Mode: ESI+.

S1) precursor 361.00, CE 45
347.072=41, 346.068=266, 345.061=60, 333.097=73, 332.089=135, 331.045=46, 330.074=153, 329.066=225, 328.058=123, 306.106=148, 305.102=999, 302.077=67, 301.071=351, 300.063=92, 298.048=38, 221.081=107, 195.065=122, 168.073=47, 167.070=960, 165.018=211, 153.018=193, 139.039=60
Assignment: Likely calcium adduct ion: CaC12H14O8Cl+.

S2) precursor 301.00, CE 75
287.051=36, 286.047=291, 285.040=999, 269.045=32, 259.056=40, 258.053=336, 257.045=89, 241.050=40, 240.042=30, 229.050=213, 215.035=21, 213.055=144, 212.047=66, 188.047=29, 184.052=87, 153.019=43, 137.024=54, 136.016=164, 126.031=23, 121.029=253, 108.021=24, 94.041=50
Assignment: Likely calcium adduct ion: CaC11H10O6Na+.

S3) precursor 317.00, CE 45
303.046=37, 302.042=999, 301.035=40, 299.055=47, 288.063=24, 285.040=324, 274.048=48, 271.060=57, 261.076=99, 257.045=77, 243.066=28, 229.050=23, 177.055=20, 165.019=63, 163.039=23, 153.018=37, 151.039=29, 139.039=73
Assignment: Reads as metal adduct ion.

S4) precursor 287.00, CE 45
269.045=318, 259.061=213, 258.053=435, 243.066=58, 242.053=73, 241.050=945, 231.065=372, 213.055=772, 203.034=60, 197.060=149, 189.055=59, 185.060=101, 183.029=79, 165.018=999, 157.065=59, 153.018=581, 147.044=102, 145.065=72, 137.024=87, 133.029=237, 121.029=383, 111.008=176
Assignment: Likely calcium adduct ion: CaC10H12O5Cl+.

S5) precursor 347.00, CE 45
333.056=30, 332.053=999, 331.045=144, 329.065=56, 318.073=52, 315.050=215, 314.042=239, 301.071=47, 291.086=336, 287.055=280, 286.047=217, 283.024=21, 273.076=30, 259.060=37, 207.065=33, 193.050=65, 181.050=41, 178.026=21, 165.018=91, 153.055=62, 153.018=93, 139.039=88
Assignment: Reads as metal adduct ion.

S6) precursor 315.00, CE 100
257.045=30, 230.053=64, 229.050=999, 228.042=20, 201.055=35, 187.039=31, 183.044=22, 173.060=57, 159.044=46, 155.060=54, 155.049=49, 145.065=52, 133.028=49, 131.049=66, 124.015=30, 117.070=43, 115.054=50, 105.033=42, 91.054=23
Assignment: Likely calcium adduct ion: CaC9H11N2O6S+.

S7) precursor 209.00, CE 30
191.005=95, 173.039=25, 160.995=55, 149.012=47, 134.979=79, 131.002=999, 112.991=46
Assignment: Reads as metal adduct ion.

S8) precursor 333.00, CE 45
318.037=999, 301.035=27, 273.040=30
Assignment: Reads as metal adduct ion.

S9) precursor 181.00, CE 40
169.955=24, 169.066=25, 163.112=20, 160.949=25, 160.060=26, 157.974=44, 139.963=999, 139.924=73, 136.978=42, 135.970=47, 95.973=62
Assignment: Reads as metal adduct ion.

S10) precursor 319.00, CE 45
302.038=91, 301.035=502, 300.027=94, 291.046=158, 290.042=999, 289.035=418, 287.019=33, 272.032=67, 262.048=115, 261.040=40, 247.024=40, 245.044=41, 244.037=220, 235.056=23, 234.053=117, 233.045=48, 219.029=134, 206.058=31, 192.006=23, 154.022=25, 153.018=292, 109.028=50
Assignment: Reads as metal adduct ion.

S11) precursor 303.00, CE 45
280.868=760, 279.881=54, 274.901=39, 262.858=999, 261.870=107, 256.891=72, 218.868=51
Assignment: Reads as inorganic or metal-containing ion.

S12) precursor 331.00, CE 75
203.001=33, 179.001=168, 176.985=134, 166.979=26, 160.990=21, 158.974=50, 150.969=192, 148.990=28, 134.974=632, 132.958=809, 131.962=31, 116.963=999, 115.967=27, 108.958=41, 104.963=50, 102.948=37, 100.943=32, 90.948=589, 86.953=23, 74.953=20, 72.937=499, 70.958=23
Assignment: Reads as inorganic or metal-containing ion.
